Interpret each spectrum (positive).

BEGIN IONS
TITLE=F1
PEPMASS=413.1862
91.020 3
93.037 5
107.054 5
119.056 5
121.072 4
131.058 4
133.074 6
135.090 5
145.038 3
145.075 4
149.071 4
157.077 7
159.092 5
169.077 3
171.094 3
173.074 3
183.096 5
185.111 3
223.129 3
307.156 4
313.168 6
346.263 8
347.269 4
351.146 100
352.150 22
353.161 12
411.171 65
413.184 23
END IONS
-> Low-mass fragments fit 157.077 C10H9N2+. Formula: undetermined. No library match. It comes off at 4.0 min.

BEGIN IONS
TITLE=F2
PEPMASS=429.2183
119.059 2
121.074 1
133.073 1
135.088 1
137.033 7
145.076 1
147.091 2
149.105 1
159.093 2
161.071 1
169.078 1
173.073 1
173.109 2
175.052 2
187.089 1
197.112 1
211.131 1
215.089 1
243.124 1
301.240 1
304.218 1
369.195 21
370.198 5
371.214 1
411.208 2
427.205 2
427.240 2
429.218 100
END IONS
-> Precursor loses C2H4O2 to 369.195. Low-mass fragments fit 145.076 C9H9N2+. Formula: undetermined. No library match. It comes off at 4.0 min.

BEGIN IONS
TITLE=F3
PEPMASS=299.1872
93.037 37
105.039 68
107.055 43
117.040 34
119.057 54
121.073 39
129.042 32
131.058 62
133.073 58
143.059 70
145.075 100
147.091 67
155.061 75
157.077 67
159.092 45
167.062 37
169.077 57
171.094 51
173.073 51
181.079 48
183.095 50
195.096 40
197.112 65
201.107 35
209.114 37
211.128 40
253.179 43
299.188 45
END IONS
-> Formula: undetermined. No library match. It comes off at 3.9 min.

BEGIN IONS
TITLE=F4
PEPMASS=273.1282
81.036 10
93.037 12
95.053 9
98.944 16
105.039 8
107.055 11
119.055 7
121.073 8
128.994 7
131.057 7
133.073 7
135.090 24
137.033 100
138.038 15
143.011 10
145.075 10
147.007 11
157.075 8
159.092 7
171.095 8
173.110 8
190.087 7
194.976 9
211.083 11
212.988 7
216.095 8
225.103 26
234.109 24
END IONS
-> Formula: undetermined. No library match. It comes off at 4.3 min.

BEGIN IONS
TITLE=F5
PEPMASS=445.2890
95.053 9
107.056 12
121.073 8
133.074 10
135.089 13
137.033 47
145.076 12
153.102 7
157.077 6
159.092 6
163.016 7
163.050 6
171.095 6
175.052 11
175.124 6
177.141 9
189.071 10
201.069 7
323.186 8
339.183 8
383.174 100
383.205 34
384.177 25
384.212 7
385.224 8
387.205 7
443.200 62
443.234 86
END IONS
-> Low-mass fragments fit 153.102 C8H13N2O+, 145.076 C9H9N2+. Formula: undetermined. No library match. It comes off at 4.2 min.

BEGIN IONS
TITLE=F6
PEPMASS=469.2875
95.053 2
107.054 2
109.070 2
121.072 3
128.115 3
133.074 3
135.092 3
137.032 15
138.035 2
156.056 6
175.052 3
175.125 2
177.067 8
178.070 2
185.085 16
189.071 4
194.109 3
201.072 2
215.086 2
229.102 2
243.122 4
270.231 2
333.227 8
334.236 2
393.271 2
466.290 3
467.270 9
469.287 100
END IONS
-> Low-mass fragments fit 156.056 C9H6N3+, 135.092 C8H11N2+. Formula: undetermined. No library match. It comes off at 4.3 min.

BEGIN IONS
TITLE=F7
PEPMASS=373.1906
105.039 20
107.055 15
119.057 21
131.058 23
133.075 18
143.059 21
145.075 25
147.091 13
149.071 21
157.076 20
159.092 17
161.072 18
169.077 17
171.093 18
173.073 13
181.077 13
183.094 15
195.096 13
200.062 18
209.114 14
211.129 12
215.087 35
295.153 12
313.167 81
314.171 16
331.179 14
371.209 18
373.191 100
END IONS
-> Precursor loses C2H2O to 331.179. Low-mass fragments fit 157.076 C10H9N2+. Formula: undetermined. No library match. It comes off at 4.0 min.

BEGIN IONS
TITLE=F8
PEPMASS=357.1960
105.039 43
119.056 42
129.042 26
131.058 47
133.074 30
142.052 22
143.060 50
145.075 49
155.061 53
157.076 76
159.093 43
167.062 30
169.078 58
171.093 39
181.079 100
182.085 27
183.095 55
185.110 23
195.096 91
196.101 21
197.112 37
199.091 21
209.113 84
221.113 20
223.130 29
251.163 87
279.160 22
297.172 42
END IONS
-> Low-mass fragments fit 157.076 C10H9N2+, 155.061 C10H7N2+, 143.060 C9H7N2+. Formula: undetermined. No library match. It comes off at 4.2 min.

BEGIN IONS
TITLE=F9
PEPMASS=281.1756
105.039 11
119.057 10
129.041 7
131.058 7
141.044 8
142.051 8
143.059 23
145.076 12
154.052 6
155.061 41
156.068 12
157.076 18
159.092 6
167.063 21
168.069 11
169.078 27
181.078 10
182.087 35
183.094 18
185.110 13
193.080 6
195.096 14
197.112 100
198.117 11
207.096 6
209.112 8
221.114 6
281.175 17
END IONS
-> Low-mass fragments fit 157.076 C10H9N2+, 155.061 C10H7N2+, 145.076 C9H9N2+. Formula: undetermined. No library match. It comes off at 3.9 min.

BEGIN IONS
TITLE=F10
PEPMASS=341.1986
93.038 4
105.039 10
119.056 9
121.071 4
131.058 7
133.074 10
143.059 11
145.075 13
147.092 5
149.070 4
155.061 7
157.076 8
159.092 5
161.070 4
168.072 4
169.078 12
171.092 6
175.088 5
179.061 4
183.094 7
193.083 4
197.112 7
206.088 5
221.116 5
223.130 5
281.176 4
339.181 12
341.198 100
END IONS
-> Precursor loses C2H4O2 to 281.176. Low-mass fragments fit 157.076 C10H9N2+. Formula: undetermined. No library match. It comes off at 4.0 min.

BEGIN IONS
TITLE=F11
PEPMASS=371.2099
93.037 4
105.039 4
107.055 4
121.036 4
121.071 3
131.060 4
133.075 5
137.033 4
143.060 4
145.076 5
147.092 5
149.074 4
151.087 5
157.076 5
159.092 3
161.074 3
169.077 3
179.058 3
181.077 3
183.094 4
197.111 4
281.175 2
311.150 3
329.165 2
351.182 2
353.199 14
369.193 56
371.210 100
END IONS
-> Precursor loses H2O to 353.199. Candidate ion formulas, none certain: C18H32N2O4P+ 0.75. Top candidate: [M+H]+ of C18H31N2O4P. Under C18H32N2O4P+: main product ions: 353.199 C18H30N2O3P+, 179.058 C5H12N2O3P+, 157.076 C10H9N2+, 145.076 C9H9N2+, 143.060 C9H7N2+, 131.060 C8H7N2+. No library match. It comes off at 4.4 min.

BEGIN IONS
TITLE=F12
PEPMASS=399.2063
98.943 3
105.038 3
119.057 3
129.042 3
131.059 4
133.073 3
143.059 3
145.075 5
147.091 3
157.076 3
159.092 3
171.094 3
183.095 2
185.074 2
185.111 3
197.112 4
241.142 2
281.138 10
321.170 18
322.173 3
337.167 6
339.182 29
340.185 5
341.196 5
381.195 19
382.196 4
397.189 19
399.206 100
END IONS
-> Precursor loses H2O to 381.195. Low-mass fragments fit 157.076 C10H9N2+, 145.075 C9H9N2+. Formula: undetermined. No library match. It comes off at 3.9 min.

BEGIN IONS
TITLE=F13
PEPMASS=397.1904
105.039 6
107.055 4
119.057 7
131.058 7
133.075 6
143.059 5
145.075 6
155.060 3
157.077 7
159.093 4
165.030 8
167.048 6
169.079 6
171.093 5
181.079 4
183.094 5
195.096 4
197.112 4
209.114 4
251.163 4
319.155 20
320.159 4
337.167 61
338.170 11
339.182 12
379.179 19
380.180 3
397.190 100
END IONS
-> Precursor loses H2O to 379.179. Low-mass fragments fit 157.077 C10H9N2+. Formula: undetermined. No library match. It comes off at 4.2 min.

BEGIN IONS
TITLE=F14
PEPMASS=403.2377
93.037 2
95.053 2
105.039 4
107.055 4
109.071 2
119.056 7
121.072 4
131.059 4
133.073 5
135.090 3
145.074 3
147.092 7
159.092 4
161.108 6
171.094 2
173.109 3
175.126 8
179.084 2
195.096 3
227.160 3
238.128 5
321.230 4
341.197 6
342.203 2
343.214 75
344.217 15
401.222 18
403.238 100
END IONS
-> Formula: undetermined. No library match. It comes off at 4.0 min.

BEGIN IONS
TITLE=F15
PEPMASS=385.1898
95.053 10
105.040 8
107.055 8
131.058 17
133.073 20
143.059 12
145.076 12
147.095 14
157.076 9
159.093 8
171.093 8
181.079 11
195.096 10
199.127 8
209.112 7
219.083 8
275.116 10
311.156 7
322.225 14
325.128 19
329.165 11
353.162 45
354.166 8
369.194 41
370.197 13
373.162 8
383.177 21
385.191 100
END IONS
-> Precursor loses CH4O to 353.162. Low-mass fragments fit 157.076 C10H9N2+, 145.076 C9H9N2+. Formula: undetermined. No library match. It comes off at 4.1 min.

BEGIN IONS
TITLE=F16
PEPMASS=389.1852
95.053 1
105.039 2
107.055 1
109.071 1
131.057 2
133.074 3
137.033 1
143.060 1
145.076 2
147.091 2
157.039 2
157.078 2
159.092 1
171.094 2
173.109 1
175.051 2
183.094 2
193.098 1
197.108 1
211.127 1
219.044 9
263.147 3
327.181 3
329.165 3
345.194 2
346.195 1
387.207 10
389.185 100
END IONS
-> Tentative composition C24H25N2O3+. A better scan would help confirm this. It comes off at 4.3 min.

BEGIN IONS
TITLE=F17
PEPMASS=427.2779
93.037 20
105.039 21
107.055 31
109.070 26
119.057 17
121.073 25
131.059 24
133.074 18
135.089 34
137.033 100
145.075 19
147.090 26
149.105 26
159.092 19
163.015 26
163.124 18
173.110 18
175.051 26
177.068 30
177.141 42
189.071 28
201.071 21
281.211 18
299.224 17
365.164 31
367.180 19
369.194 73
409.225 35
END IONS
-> Formula: undetermined. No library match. It comes off at 4.2 min.

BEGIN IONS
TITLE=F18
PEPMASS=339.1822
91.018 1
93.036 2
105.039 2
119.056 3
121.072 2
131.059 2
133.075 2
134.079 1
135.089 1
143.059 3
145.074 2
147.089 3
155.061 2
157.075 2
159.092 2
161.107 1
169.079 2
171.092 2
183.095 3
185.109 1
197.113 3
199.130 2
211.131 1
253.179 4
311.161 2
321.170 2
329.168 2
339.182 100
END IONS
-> Tentative composition C19H23N4O2+. It comes off at 4.5 min.

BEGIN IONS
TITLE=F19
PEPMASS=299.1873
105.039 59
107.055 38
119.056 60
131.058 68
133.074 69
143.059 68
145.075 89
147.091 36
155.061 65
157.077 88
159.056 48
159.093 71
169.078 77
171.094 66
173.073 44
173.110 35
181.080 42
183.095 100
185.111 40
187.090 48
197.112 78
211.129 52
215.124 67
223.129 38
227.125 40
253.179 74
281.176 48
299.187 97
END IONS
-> Precursor loses H2O to 281.176. Low-mass fragments fit 157.077 C10H9N2+, 155.061 C10H7N2+. Formula: undetermined. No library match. It comes off at 4.4 min.

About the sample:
Organism: Sarcophyton glaucum
Mass spectrometer: maXis
Extract: dichloromethane-methanol (1:1)
Genotype: clade F
Latitude and longitude as deposited: 7.27 N, 134.53 E
Material: soft coral tissue, dried
Method: C18 reverse phase, ESI positive, maXis
Title: Sarcophyton coral samples from Palau
MassIVE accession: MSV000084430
